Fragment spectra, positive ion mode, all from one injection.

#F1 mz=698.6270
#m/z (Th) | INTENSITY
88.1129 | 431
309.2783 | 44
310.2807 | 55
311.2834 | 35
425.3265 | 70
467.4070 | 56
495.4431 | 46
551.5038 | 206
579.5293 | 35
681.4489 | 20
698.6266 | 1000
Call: Ion formula probably C42H84NO6+. RT 490 s.
Peaks: 698.6266 C42H84NO6+ (precursor) | 551.5038 C35H67O4+ loss of C7H17NO2 | 495.4431 C31H59O4+ | 467.4070 C29H55O4+ | 309.2783 C20H37O2+

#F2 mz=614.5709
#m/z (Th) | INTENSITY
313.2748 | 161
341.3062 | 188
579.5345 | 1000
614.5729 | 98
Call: Ion formula probably C37H76NO5+. RT 498 s.
Peaks: 614.5729 C37H76NO5+ (precursor) | 579.5345 C37H71O4+ loss of H2O + NH3 | 341.3062 C21H41O3+ | 313.2748 C19H37O3+

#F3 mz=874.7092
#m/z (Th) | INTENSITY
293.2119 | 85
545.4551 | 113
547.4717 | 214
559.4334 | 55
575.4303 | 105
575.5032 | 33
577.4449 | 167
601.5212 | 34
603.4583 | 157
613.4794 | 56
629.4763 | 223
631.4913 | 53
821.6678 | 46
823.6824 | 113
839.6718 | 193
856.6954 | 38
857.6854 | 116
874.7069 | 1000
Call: Ion formula probably C53H96NO8+. RT 489 s.
Peaks: 874.7069 C53H96NO8+ (precursor) | 857.6854 C53H93O8+ loss of NH3 | 839.6718 C53H91O7+ loss of H2O + NH3 | 821.6678 C53H89O6+ loss of 2 H2O + NH3 | 631.4913 C39H67O6+ | 629.4763 C39H65O6+ | 613.4794 C39H65O5+ | 603.4583 C37H63O6+ | 601.5212 C39H69O4+ | 577.4449 C35H61O6+ | 575.5032 C37H67O4+ | 575.4303 C35H59O6+ | 559.4334 C35H59O5+ | 547.4717 C35H63O4+ | 545.4551 C35H61O4+ | 293.2119 C18H29O3+

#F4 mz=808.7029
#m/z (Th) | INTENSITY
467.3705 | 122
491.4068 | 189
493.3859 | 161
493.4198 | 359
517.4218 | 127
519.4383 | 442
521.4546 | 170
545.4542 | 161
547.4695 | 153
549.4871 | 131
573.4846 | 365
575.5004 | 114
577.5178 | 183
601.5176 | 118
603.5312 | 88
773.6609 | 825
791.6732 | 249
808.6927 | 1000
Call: Ion formula probably C49H94NO7+. RT 497 s.
Peaks: 791.6732 C49H91O7+ loss of NH3 | 773.6609 C49H89O6+ loss of H2O + NH3 | 603.5312 C39H71O4+ | 577.5178 C37H69O4+ | 575.5004 C37H67O4+ | 549.4871 C35H65O4+ | 547.4695 C35H63O4+ | 521.4546 C33H61O4+ | 519.4383 C33H59O4+ | 493.3859 C30H53O5+ | 491.4068 C31H55O4+ | 467.3705 C28H51O5+

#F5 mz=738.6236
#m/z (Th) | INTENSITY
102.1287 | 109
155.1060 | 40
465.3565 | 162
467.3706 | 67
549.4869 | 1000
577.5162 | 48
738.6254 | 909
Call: Formula candidates: C44H84NO7+ (score 0.62, explains 100%). If right, neutral C44H83NO7, [M+H]+. Assuming C44H84NO7+: peaks explained: 577.5162 C37H69O4+, 549.4869 C35H65O4+, 467.3706 C28H51O5+, 465.3565 C28H49O5+, 155.1060 C9H15O2+, 102.1287 C6H16N+. RT 496 s.

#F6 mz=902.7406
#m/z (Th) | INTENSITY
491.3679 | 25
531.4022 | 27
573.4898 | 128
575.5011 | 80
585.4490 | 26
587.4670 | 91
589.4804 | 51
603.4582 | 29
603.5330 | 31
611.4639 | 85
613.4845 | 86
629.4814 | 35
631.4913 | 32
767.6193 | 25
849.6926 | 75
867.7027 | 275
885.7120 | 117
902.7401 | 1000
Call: Ion formula probably C55H100NO8+. RT 489 s.
Peaks: 902.7401 C55H100NO8+ (precursor) | 885.7120 C55H97O8+ loss of NH3 | 867.7027 C55H95O7+ loss of H2O + NH3 | 849.6926 C55H93O6+ loss of 2 H2O + NH3 | 631.4913 C39H67O6+ | 629.4814 C39H65O6+ | 613.4845 C39H65O5+ | 603.5330 C39H71O4+ | 603.4582 C37H63O6+ | 589.4804 C37H65O5+ | 587.4670 C37H63O5+ | 585.4490 C37H61O5+ | 575.5011 C37H67O4+ | 573.4898 C37H65O4+ | 531.4022 C33H55O5+ | 491.3679 C37H47+

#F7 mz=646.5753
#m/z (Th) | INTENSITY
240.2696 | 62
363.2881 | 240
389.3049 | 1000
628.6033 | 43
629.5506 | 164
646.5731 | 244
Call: Ion formula probably C41H76NO4+. RT 490 s.
Peaks: 646.5731 C41H76NO4+ (precursor) | 629.5506 C41H73O4+ loss of NH3 | 389.3049 C25H41O3+ | 363.2881 C23H39O3+ | 240.2696 C16H34N+

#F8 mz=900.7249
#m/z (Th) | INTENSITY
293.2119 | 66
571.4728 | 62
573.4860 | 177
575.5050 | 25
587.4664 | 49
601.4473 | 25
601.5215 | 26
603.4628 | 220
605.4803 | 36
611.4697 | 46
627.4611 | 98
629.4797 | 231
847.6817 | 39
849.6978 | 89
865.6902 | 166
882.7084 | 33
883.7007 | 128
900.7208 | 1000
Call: Losses from the precursor: NH3 to 883.7007, H2O + NH3 to 865.6902. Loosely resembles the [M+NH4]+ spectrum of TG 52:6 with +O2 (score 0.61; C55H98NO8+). RT 494 s.

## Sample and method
Source: Homo sapiens
Run details: method: positive ion mode; treatment: vehicle control (untreated); material: white adipose tissue
Dataset: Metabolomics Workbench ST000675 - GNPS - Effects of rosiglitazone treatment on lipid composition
